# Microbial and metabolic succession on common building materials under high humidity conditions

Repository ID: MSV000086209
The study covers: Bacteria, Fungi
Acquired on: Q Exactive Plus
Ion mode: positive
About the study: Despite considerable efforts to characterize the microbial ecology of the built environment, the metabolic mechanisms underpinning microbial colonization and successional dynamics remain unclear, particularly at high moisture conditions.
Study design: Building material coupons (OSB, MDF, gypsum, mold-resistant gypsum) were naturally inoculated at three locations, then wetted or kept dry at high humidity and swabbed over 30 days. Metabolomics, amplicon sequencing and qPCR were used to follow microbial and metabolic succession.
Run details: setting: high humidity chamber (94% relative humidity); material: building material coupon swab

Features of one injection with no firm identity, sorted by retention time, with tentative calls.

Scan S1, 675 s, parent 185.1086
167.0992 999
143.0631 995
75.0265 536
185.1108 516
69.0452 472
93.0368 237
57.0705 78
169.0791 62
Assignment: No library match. Formula: undetermined. Losses from the precursor: H2O to 167.0992, C3H6 to 143.0631. Small ions: 57.0705 C4H9+.

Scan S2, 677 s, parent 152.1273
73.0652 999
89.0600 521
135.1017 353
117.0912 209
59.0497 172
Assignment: [M+NH4]+ of C6H14O3, probably 2-(2-Ethoxyethoxy)ethanol, CCOCCOCCO. Class: Organooxygen compounds.
Annotated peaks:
- 59.0497 C3H7O+
- 73.0652 C4H9O+ from *CCOCC
- 89.0600 C4H9O2+
- 117.0912 C6H13O2+
- 135.1017 C6H15O3+
Chance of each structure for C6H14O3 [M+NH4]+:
- 2-(2-Ethoxyethoxy)ethanol, CCOCCOCCO (0.81)
- something else (0.19)

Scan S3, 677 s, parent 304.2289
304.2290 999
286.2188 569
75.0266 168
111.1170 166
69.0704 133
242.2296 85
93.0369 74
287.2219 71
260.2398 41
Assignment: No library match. Ranked ion formulas (unconfirmed): C16H34NO2S+ (78% of fragment height). If right, neutral C16H33NO2S, [M+H]+. If C16H34NO2S+: main product ions: 286.2188 C16H32NOS+, 260.2398 C15H34NS+, 111.1170 C8H15+, 93.0369 C3H9OS+, 75.0266 C3H7S+, 69.0704 C5H9+. Losses from the precursor: H2O to 286.2188.

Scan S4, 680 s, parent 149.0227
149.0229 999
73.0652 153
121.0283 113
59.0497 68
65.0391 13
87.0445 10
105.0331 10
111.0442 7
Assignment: Ion formula C8H5O3+; adduct and structure open. Possibly formed in the source.

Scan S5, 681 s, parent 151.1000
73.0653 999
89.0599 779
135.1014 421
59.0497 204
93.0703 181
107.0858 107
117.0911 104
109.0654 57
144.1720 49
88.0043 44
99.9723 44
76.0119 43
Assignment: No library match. Formula: undetermined. Small ions: 109.0654 C7H9O+, 107.0858 C8H11+, 93.0703 C7H9+.

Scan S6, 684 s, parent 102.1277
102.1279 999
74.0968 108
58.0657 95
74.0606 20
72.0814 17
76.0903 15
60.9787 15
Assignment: C6H16N+; most likely C6H15N as [M+H]+. No structure assigned. Class: Organonitrogen compounds.
Annotated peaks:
- 58.0657 C3H8N+
- 72.0814 C4H10N+
- 74.0968 C4H12N+
- 102.1279 C6H16N+ (precursor)
Chance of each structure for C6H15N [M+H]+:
- Triethylamine, CCN(CC)CC (0.58)
- something else (0.42)

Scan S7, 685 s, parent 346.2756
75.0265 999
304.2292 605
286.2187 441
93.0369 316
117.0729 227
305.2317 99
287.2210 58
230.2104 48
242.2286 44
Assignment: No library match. Ranked ion formulas (unconfirmed): C19H40NO2S+ (79% of fragment height). Losses from the precursor: C3H6 to 304.2292.

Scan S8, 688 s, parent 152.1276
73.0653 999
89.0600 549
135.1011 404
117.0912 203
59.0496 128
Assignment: [M+NH4]+ of C6H14O3, probably 2-(2-Ethoxyethoxy)ethanol, CCOCCOCCO. Class: Organooxygen compounds.
Annotated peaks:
- 59.0496 C3H7O+
- 73.0653 C4H9O+ from *CCOCC
- 89.0600 C4H9O2+
- 117.0912 C6H13O2+
- 135.1011 C6H15O3+
Chance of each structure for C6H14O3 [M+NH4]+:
- 2-(2-Ethoxyethoxy)ethanol, CCOCCOCCO (0.81)
- something else (0.19)

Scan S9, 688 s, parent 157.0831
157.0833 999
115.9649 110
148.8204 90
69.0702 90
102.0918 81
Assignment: Tentative composition C6H14NaO3+. Another ion of the same compound would help confirm this.

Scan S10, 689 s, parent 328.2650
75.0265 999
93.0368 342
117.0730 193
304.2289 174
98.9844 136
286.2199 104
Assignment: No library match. Ranked ion formulas (unconfirmed): C19H38NOS+ (63% of fragment height). Losses from the precursor: C3H6 to 286.2199.

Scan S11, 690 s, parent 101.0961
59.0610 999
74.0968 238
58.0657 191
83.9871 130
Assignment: Tentative composition C6H13O+. A better scan would help confirm this. Much of the strong signal is not assigned to this ion.

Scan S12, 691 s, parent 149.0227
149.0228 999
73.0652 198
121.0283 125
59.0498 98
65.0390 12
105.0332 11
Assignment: Ion formula C8H5O3+; adduct and structure open.

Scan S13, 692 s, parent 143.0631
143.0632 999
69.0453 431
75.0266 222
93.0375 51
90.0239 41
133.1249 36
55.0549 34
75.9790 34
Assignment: Tentative composition C6H11N2S+.
Annotated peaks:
- 55.0549 C4H7+
- 69.0453 C3H5N2+
- 75.0266 C3H7S+
- 143.0632 C6H11N2S+ (precursor)
Chance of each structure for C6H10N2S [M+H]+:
- 3-imidazol-1-ylpropane-1-thiol, SCCCn1ccnc1 (0.39)
- something else (0.61)

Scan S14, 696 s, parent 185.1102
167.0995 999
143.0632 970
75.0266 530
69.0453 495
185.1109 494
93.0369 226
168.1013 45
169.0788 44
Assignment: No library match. Formula: undetermined. Losses from the precursor: H2O to 167.0995, C3H6 to 143.0632. Small ions: 69.0453 C3H5N2+.

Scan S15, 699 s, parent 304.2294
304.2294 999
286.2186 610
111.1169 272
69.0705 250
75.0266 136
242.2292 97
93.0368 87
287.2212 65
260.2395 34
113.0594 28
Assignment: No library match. Ranked ion formulas (unconfirmed): C16H34NO2S+ (79% of fragment height). Losses from the precursor: H2O to 286.2186. Small ions: 111.1169 C8H15+, 69.0705 C5H9+.

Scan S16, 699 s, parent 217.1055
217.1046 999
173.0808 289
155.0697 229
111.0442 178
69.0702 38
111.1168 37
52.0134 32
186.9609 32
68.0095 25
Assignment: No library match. Ranked ion formulas (unconfirmed): C10H17O5+ (78% of fragment height). If right, neutral C10H16O5, [M+H]+. If C10H17O5+: fragments: 173.0808 C8H13O4+, 155.0697 C8H11O3+, 111.1168 C8H15+, 111.0442 C6H7O2+, 69.0702 C5H9+.

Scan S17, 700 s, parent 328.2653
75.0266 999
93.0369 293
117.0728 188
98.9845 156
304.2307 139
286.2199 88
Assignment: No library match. Ranked ion formulas (unconfirmed): C19H38NOS+ (55% of fragment height).

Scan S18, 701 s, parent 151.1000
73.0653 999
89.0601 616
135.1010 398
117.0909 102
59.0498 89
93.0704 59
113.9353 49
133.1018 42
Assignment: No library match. Formula: undetermined. Small ions: 93.0704 C7H9+.

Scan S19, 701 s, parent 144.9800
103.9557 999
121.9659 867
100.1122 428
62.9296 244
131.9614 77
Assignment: Likely inorganic or metal-containing ion.

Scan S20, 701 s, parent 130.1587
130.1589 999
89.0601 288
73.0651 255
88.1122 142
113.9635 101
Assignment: Ion formula C8H20N+; adduct and structure open.

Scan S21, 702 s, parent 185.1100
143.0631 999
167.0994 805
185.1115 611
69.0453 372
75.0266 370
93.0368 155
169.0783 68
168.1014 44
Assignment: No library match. Formula: undetermined. Losses from the precursor: H2O to 167.0994, C3H6 to 143.0631. Small ions: 69.0453 C3H5N2+.

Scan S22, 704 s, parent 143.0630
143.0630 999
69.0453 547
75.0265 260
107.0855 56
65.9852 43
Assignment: C6H11N2S+; most likely C6H10N2S as [M+H]+. No structure assigned.
Annotated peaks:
- 69.0453 C3H5N2+
- 75.0265 C3H7S+
- 143.0630 C6H11N2S+ (precursor)
